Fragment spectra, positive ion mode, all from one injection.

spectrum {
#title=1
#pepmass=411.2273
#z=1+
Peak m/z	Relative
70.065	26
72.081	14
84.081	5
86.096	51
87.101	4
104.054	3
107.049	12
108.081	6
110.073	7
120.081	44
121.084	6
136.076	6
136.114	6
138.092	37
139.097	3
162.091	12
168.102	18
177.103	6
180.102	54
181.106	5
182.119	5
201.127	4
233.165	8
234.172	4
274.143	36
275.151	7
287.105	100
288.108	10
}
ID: Likely formula C24H30N2O4 ([M+H]+, ion C24H31N2O4+). A better scan would help confirm this. Eluted at 2.7 min.
Fragment ions: 70.065 = C4H8N+; 72.081 = C4H10N+; 84.081 = C5H10N+; 86.096 = C5H12N+; 107.049 = C7H7O+; 108.081 = C7H10N+; 120.081 = C8H10N+; 136.076 = C8H10NO+; 138.092 = C8H12NO+; 162.091 = C10H12NO+; 168.102 = C9H14NO2+; 177.103 = C10H13N2O+; 180.102 = C10H14NO2+; 182.119 = C10H16NO2+; 233.165 = C14H21N2O+; 234.172 = C11H24NO4+; 274.143 = C16H20NO3+

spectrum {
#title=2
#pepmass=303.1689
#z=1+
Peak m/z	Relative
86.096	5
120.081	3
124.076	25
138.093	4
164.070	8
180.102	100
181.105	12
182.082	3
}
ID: Ion formula probably C17H23N2O3+. Eluted at 2.7 min.
Fragment ions: 86.096 = C5H12N+; 124.076 = C7H10NO+; 164.070 = C9H10NO2+; 180.102 = C10H14NO2+

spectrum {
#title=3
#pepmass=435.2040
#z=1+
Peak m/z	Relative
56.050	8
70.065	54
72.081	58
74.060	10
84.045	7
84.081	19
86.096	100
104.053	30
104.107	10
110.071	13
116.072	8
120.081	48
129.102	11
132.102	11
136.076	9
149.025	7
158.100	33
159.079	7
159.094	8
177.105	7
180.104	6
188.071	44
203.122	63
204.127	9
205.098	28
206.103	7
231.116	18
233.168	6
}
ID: Low-mass fragments fit 120.081 C8H10N+, 104.107 C5H14NO+, 86.096 C5H12N+, 84.081 C5H10N+, 84.045 C4H6NO+, 74.060 C3H8NO+, 72.081 C4H10N+, 70.065 C4H8N+, 56.050 C3H6N+. Often a marker: 120.081 (phenylalanine immonium), 86.096 (leucine or isoleucine immonium), 84.081 (lysine or pipecolate immonium); isomers are possible. Eluted at 2.7 min.

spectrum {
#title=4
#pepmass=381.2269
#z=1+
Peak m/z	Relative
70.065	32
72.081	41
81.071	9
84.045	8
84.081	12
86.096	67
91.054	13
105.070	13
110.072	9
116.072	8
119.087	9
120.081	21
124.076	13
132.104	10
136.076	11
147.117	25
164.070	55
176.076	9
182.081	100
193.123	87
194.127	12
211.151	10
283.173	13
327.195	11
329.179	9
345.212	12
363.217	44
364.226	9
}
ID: Precursor loses H2O to 363.217, 3 H2O to 327.195. Low-mass fragments fit 147.117 C11H15+, 120.081 C8H10N+, 105.070 C8H9+, 91.054 C7H7+, 86.096 C5H12N+, 84.081 C5H10N+, 84.045 C4H6NO+, 81.071 C6H9+, 72.081 C4H10N+, 70.065 C4H8N+. Often a marker: 120.081 (phenylalanine immonium), 86.096 (leucine or isoleucine immonium), 70.065 (proline immonium); isomers are possible. Eluted at 2.7 min.

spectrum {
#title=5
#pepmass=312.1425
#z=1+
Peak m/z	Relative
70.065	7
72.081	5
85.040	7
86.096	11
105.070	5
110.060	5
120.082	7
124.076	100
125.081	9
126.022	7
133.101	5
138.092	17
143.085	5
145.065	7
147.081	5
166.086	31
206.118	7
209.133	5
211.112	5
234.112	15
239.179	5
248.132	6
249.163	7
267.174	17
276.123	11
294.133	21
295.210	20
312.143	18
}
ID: Likely formula C15H21NO6 ([M+H]+, ion C15H22NO6+). Eluted at 2.7 min.
Candidates for C15H21NO6 [M+H]+, with the chance of each: Domoic acid, CC(=CC=CC(C)C(=O)O)C1CNC(C(=O)O)C1CC(=O)O (14%); something else (86%)
Fragment ions: 70.065 = C4H8N+; 72.081 = C4H10N+; 86.096 = C5H12N+; 105.070 = C8H9+; 110.060 = C6H8NO+; 124.076 = C7H10NO+; 133.101 = C10H13+; 138.092 = C8H12NO+; 143.085 = C11H11+; 145.065 = C10H9O+; 147.081 = C10H11O+; 166.086 = C9H12NO2+; 206.118 = C12H16NO2+; 234.112 = C13H16NO3+ (C2H6O3 lost); 276.123 = C15H18NO4+ (2 H2O lost); 294.133 = C15H20NO5+ (H2O lost); 312.143 = C15H22NO6+ (precursor)

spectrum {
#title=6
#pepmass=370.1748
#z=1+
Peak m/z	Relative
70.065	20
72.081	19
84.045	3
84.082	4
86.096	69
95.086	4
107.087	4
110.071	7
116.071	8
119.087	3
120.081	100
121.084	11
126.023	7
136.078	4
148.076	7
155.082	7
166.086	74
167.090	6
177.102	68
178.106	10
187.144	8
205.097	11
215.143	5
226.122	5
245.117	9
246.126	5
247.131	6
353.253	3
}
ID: Tentatively Gly-Phe-Phe, NCC(=O)NC(Cc1ccccc1)C(=O)NC(Cc1ccccc1)C(=O)O or a related isomer (C20H23N3O4, [M+H]+). Class: Carboxylic acids and derivatives. Eluted at 2.8 min.
Candidates for C20H23N3O4 [M+H]+, with the chance of each: Gly-Phe-Phe, NCC(=O)NC(Cc1ccccc1)C(=O)NC(Cc1ccccc1)C(=O)O (65%); Phe-Gly-Phe, NC(Cc1ccccc1)C(=O)NCC(=O)NC(Cc1ccccc1)C(=O)O (5%); something else (30%)
Fragment ions: 70.065 = C4H8N+; 72.081 = C4H10N+; 84.082 = C5H10N+; 86.096 = C5H12N+; 110.071 = C5H8N3+; 116.071 = C5H10NO2+; 120.081 = C8H10N+; 148.076 = C9H10NO+; 155.082 = C7H11N2O2+; 166.086 = C9H12NO2+; 177.102 = C10H13N2O+; 205.097 = C11H13N2O2+; 215.143 = C15H19O+; 226.122 = C15H16NO+; 245.117 = C15H17O3+

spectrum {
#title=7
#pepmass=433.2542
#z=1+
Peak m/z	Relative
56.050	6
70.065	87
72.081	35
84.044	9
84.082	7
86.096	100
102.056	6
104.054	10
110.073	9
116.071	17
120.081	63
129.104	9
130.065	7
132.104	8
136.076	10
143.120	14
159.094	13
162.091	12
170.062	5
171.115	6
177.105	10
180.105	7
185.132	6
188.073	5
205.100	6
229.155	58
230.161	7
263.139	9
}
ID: Low-mass fragments fit 130.065 C9H8N+, 120.081 C8H10N+, 116.071 C5H10NO2+, 102.056 C4H8NO2+, 86.096 C5H12N+, 84.082 C5H10N+, 84.044 C4H6NO+, 72.081 C4H10N+, 70.065 C4H8N+, 56.050 C3H6N+. Often a marker: 120.081 (phenylalanine immonium), 86.096 (leucine or isoleucine immonium), 70.065 (proline immonium); isomers are possible. Eluted at 2.8 min.

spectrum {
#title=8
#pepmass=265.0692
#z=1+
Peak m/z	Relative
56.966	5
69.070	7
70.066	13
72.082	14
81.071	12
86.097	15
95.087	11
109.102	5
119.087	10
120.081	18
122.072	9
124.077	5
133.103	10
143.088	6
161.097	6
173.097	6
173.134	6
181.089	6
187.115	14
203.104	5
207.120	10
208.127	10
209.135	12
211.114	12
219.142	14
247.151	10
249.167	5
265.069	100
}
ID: Ion formula C12H10N4NaO2+; adduct and structure open. This ion alone may not settle the call. Eluted at 2.8 min.

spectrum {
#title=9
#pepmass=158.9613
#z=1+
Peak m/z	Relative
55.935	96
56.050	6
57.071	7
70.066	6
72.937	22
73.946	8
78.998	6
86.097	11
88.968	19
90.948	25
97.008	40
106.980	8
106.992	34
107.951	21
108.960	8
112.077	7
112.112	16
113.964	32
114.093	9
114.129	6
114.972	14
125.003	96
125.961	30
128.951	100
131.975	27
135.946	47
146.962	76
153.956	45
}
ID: Reads as inorganic or metal-containing ion. Eluted at 2.8 min.

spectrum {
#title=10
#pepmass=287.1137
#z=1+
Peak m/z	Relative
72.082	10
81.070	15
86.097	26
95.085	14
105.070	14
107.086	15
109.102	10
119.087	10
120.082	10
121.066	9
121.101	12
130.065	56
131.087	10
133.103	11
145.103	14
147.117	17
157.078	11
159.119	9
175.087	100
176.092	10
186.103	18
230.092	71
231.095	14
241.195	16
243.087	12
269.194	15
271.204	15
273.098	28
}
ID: Ion formula probably C14H15N4O3+. Eluted at 2.8 min.
Fragment ions: 72.082 = C4H10N+; 81.070 = C6H9+; 95.085 = C7H11+; 105.070 = C8H9+; 107.086 = C8H11+; 121.066 = C8H9O+; 130.065 = C9H8N+; 147.117 = C11H15+; 175.087 = C10H11N2O+; 186.103 = C11H12N3+; 230.092 = C12H12N3O2+ (C2H3NO lost); 243.087 = C12H11N4O2+ (C2H4O lost); 273.098 = C13H13N4O3+ (CH2 lost)

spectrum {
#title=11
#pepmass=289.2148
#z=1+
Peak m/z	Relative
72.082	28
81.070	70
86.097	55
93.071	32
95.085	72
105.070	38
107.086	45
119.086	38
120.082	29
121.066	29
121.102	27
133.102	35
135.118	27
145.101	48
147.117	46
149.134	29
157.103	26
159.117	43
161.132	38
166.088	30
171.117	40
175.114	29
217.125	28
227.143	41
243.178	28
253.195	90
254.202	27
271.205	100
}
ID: Precursor loses H2O to 271.205, 2 H2O to 253.195. Low-mass fragments fit 171.117 C13H15+, 161.132 C12H17+, 159.117 C12H15+, 147.117 C11H15+, 145.101 C11H13+, 133.102 C10H13+, 119.086 C9H11+, 107.086 C8H11+, 105.070 C8H9+, 95.085 C7H11+, 93.071 C7H9+, 86.097 C5H12N+, 81.070 C6H9+, 72.082 C4H10N+. Often a marker: 86.097 (leucine or isoleucine immonium); isomers are possible. Eluted at 2.8 min.

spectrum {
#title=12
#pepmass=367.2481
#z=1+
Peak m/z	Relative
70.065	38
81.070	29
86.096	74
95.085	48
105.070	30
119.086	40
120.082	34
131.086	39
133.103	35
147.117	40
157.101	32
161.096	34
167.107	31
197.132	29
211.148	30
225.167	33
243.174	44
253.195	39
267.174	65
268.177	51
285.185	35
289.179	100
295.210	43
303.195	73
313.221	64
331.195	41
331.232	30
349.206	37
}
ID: Low-mass fragments fit 157.101 C12H13+, 147.117 C11H15+, 131.086 C10H11+, 119.086 C9H11+, 105.070 C8H9+, 95.085 C7H11+, 86.096 C5H12N+, 81.070 C6H9+, 70.065 C4H8N+. Often a marker: 86.096 (leucine or isoleucine immonium), 70.065 (proline immonium); isomers are possible. Eluted at 2.8 min.

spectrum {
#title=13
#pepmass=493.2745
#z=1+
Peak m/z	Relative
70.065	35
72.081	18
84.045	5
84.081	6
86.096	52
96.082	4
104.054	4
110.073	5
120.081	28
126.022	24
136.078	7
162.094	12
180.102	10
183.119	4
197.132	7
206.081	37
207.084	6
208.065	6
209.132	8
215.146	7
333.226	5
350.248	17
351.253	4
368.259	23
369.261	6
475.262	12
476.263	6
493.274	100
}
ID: Low-mass fragments fit 120.081 C8H10N+, 96.082 C6H10N+, 86.096 C5H12N+, 84.081 C5H10N+, 84.045 C4H6NO+, 72.081 C4H10N+, 70.065 C4H8N+. Often a marker: 120.081 (phenylalanine immonium), 86.096 (leucine or isoleucine immonium), 70.065 (proline immonium); isomers are possible. Ranked ion formulas (unconfirmed): C26H41N2O5S+ 0.28. Eluted at 2.9 min.

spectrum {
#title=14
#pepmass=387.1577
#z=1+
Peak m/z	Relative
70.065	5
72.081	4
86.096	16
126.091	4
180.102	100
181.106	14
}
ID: Low-mass fragments fit 86.096 C5H12N+. Often a marker: 86.096 (leucine or isoleucine immonium); isomers are possible. Ranked ion formulas (unconfirmed): C17H27N2O6S+ 0.13. Eluted at 2.9 min.

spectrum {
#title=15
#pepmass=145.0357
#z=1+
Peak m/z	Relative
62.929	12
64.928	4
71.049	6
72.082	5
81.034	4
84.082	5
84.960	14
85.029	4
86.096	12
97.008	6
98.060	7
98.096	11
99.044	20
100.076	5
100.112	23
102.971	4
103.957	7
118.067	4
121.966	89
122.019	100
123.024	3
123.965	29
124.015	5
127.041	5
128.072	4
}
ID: No confident match or formula. Eluted at 2.9 min.

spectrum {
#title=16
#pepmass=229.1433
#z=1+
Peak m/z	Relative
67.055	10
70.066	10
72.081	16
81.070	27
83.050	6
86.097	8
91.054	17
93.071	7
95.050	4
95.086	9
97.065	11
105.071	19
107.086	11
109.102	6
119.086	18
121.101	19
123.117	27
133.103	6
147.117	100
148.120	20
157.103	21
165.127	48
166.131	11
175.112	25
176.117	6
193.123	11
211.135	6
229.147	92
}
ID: Precursor loses 2 H2O to 193.123, 3 H2O to 175.112, CH2O2 + H2O to 165.127. Low-mass fragments fit 123.117 C9H15+, 121.101 C9H13+, 109.102 C8H13+, 107.086 C8H11+, 95.086 C7H11+, 93.071 C7H9+, 86.097 C5H12N+, 83.050 C5H7O+, 81.070 C6H9+, 72.081 C4H10N+, 70.066 C4H8N+, 67.055 C5H7+. Eluted at 2.9 min.

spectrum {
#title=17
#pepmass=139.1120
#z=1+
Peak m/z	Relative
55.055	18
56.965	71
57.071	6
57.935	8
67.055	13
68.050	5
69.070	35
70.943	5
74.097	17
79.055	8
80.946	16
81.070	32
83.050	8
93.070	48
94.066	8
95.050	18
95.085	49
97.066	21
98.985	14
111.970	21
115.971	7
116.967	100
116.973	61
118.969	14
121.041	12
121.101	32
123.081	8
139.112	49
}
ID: Likely formula C9H14O ([M+H]+, ion C9H15O+). Eluted at 2.9 min.

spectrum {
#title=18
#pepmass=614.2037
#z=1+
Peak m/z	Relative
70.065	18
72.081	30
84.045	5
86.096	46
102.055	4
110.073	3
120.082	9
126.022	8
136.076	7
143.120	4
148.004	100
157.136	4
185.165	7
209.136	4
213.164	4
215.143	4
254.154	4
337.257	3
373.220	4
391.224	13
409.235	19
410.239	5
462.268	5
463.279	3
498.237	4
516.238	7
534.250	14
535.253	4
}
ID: Likely formula C26H41NO10S2 ([M+Na]+, ion C26H41NNaO10S2+). This ion alone may not settle the call. Eluted at 3.0 min.
Fragment ions: 70.065 = C4H8N+; 72.081 = C4H10N+; 84.045 = C4H6NO+; 86.096 = C5H12N+; 102.055 = C4H8NO2+; 126.022 = C2H8NO3S+; 136.076 = C8H10NO+; 213.164 = C16H21+; 215.143 = C15H19O+; 409.235 = C24H34NaO4+; 516.238 = C26H39NNaO6S+ (H2O4S lost); 534.250 = C26H41NNaO7S+ (SO3 lost)

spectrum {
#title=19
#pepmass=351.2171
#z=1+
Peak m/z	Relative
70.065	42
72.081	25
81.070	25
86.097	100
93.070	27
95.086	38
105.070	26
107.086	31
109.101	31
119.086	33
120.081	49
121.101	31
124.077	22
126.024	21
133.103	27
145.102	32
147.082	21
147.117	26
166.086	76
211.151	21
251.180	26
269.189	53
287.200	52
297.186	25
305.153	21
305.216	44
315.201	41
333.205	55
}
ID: Precursor loses 3 H2O to 297.186, CH2O2 + H2O to 287.200. Low-mass fragments fit 147.117 C11H15+, 145.102 C11H13+, 121.101 C9H13+, 120.081 C8H10N+, 119.086 C9H11+, 109.101 C8H13+, 107.086 C8H11+, 105.070 C8H9+, 95.086 C7H11+, 93.070 C7H9+, 86.097 C5H12N+, 81.070 C6H9+, 72.081 C4H10N+, 70.065 C4H8N+. Often a marker: 120.081 (phenylalanine immonium), 86.097 (leucine or isoleucine immonium), 70.065 (proline immonium); isomers are possible. Eluted at 3.0 min.

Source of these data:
Source: Mus musculus
MS platform: Q-Exactive
Preparation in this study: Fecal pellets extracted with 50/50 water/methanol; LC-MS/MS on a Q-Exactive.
Extract: 50/50 water/methanol
Medium: high-fat diet
Dose: 6 weeks
Setting: On counter
Latitude and longitude as deposited: 32.84 N, 117.26 W
Genotype: LDLR knockout
Treatment: room air control
Material: feces
Time: collection 4
Cage: 8
Project: Mouse Fecal Metabolites
